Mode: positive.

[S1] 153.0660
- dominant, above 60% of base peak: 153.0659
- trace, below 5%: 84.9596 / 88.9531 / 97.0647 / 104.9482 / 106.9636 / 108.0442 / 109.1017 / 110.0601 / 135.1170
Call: Ion formula C7H9N2O2+; adduct and structure open. Retention 2.7 min. CE 32.

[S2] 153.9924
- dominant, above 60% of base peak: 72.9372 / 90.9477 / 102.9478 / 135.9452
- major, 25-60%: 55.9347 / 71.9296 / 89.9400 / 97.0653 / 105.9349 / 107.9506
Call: Likely inorganic or metal-containing ion. The spectrum may be mixed. Retention 2.7 min. CE 32.

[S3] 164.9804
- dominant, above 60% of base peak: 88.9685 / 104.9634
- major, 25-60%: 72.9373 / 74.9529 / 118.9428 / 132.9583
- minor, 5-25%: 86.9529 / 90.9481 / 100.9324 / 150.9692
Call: Likely inorganic or metal-containing ion. The spectrum may be mixed. Retention 2.7 min. CE 32.

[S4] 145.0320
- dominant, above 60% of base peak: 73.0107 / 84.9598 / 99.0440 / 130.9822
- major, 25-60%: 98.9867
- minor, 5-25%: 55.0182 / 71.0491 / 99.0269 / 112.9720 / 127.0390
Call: Ion formula C6H9O2S+; adduct and structure open. This ion alone may not settle the call. The spectrum may be mixed. Retention 2.7 min. CE 32.

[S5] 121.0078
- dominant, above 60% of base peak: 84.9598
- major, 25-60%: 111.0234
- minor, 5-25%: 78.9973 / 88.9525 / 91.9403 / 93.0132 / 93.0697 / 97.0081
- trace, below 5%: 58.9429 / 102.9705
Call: Probably not a sample metabolite as such: calcium adduct ion, CaC4H5N2+. This scan alone may not settle the call. The spectrum may be mixed. Retention 2.7 min. CE 32.

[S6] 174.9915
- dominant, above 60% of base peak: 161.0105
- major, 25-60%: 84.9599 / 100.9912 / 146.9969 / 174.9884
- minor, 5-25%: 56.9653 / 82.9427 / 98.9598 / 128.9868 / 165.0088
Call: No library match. No formula scored well. Losses from the precursor: CO to 146.9969, C2H2O3 to 100.9912. The spectrum may be mixed. Retention 2.7 min. CE 32.

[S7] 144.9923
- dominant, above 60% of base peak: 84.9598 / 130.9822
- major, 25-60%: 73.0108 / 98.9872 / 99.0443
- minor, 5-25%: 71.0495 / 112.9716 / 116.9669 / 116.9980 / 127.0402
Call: Likely inorganic or metal-containing ion. The spectrum may be mixed. Retention 2.7 min. CE 32.

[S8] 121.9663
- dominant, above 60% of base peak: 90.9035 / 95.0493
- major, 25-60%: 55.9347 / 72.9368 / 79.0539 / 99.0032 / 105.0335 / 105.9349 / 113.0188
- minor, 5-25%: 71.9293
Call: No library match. No formula scored well. The spectrum may be mixed. Retention 2.7 min. CE 32.

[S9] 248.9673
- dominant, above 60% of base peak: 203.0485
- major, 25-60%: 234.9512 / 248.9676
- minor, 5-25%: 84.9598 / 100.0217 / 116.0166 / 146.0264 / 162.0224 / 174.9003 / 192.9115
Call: Likely inorganic or metal-containing ion. The spectrum may be mixed. Retention 2.7 min. CE 32.

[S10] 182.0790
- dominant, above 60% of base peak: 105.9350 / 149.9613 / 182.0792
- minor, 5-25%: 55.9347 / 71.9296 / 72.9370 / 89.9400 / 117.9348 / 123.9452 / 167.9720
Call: Likely inorganic or metal-containing ion. The spectrum may be mixed. Retention 2.7 min. CE 32.

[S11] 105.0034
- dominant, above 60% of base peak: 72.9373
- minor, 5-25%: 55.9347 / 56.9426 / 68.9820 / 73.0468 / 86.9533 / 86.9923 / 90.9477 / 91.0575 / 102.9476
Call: Likely inorganic or metal-containing ion. The spectrum may be mixed. Retention 2.8 min. CE 32.

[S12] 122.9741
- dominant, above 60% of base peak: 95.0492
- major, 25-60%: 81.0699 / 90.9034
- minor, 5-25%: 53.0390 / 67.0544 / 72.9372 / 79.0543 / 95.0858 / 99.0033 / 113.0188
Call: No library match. No formula scored well. The spectrum may be mixed. Retention 2.8 min. CE 32.

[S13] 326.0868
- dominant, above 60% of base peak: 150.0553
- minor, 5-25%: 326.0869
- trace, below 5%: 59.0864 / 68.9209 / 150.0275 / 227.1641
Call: Tentative composition C14H16NO8+. Retention 2.8 min. CE 32.
Fragment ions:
150.0553 C8H8NO2+
326.0869 precursor
Possible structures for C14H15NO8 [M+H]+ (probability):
Dihyroxy-1H-indole glucuronide I, O=C(O)C1OC(Oc2cc3[nH]ccc3cc2O)C(O)C(O)C1O (0.12)
not listed (0.88)

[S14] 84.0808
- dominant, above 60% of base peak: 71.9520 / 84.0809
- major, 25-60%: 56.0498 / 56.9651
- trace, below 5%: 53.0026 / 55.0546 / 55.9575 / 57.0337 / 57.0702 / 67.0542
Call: Ion formula C5H10N+; adduct and structure open. The spectrum may be mixed. Retention 2.8 min. CE 32.

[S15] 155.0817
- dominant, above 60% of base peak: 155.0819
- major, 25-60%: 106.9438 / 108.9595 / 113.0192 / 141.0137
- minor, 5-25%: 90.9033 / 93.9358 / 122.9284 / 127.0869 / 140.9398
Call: Ion formula C7H11N2O2+; adduct and structure open. This ion alone may not settle the call. Some main peaks are unassigned, so the spectrum may be mixed. The spectrum may be mixed. Retention 2.8 min. CE 32.

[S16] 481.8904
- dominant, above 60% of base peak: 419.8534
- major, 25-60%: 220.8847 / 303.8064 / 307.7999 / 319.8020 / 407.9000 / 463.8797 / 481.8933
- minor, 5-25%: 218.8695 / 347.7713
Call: Likely inorganic or metal-containing ion. This scan alone may not settle the call. Retention 2.9 min. CE 32.

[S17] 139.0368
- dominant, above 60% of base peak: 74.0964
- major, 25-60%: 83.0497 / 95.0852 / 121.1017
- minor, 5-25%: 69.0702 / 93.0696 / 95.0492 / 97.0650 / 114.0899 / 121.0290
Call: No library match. No formula scored well. Small ions: 83.0497 C5H7O+. The spectrum may be mixed. Retention 2.9 min. CE 32.

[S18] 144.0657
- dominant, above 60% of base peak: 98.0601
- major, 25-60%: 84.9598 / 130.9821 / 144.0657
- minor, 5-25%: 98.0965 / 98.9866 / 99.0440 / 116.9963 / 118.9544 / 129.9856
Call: Ion formula C6H10NO3+; adduct and structure open. This scan alone may not settle the call. Retention 2.9 min. CE 32.
Fragment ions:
98.0601 C5H8NO+
99.0440 C5H7O2+
144.0657 precursor

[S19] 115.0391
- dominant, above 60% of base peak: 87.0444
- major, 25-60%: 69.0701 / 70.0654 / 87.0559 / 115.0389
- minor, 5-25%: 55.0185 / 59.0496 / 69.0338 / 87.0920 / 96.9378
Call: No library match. No formula scored well. Losses from the precursor: CO to 87.0444. Small ions: 87.0444 C4H7O2+, 69.0338 C4H5O+, 59.0496 C3H7O+, 55.0185 C3H3O+. The spectrum may be mixed. Retention 2.9 min. CE 32.

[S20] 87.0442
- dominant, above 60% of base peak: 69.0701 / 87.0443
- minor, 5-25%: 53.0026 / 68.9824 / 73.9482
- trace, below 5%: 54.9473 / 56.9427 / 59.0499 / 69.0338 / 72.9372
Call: Tentative composition C4H7O2+. This spectrum alone may not be enough to confirm it. Some main peaks are unassigned, so the spectrum may be mixed. The spectrum may be mixed. Retention 2.9 min. CE 32.

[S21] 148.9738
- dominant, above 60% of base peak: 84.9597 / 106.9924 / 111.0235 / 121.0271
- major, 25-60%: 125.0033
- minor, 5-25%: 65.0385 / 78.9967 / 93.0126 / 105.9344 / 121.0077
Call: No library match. No formula scored well. The spectrum may be mixed. Retention 2.9 min. CE 32.

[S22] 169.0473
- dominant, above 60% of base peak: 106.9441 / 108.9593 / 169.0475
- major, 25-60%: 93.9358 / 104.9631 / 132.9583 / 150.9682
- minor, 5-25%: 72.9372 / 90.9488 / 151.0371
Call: Ion formula C6H10NaO4+; adduct and structure open. This ion alone may not settle the call. Some main peaks are unassigned, so the spectrum may be mixed. Retention 2.9 min. CE 32.

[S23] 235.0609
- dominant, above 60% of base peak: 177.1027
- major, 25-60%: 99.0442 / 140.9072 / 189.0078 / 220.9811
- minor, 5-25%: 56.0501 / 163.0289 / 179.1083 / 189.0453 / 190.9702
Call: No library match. No formula scored well. Small ions: 99.0442 C5H7O2+, 56.0501 C3H6N+. Retention 2.9 min. CE 32.

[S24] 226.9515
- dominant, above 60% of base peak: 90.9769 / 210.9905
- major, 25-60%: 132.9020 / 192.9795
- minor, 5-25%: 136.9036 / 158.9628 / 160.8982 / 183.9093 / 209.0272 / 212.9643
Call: Likely inorganic or metal-containing ion. The spectrum may be mixed. Retention 2.9 min. CE 32.

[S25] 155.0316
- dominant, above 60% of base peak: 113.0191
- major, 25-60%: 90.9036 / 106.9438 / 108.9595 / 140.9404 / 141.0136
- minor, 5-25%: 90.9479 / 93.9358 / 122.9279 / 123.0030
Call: Tentative composition C5H8NaO4+. May be an in-source fragment. Some main peaks are unassigned, so the spectrum may be mixed. The spectrum may be mixed. Retention 2.9 min. CE 32.

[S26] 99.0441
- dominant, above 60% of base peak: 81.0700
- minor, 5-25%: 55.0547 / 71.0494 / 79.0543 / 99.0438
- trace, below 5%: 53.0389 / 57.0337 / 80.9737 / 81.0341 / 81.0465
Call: Likely formula C5H6O2 ([M+H]+, ion C5H7O2+). Some main peaks are unassigned, so the spectrum may be mixed. The spectrum may be mixed. Retention 2.9 min. CE 32.

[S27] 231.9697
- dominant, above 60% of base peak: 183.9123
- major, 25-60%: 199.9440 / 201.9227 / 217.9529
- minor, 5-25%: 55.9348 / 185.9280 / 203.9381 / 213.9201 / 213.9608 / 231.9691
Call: Likely inorganic or metal-containing ion. Retention 2.9 min. CE 32.

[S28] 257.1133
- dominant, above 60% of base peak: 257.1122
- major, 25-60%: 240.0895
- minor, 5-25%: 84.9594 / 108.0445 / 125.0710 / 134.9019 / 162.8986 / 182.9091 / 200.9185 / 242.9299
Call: Ion formula C11H17N2O5+; adduct and structure open. This scan alone may not settle the call. The spectrum may be mixed. Retention 3.0 min. CE 32.

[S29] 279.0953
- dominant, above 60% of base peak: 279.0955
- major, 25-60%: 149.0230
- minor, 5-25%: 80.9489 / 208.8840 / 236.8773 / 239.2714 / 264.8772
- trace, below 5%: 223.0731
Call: Ion formula C11H16N2NaO5+; adduct and structure open. This scan alone may not settle the call. Retention 3.0 min. CE 32.

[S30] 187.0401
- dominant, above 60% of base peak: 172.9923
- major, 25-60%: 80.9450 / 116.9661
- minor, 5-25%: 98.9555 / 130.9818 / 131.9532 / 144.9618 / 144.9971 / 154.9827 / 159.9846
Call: Likely inorganic or metal-containing ion. The spectrum may be mixed. Retention 3.0 min. CE 32.

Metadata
Organism: Homo sapiens
Instrument: Thermo Q Exactive HF-X Orbitrap
Study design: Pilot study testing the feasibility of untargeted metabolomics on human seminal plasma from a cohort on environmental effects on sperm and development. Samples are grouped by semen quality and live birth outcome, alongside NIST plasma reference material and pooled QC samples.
Run type: standard
Material: NIST SRM 1950 blood plasma
Sample: chromatography: Reversed phase; Acquity UPLC HSS T3 C18 (100 x 2.1mm, 1.8um)
Title: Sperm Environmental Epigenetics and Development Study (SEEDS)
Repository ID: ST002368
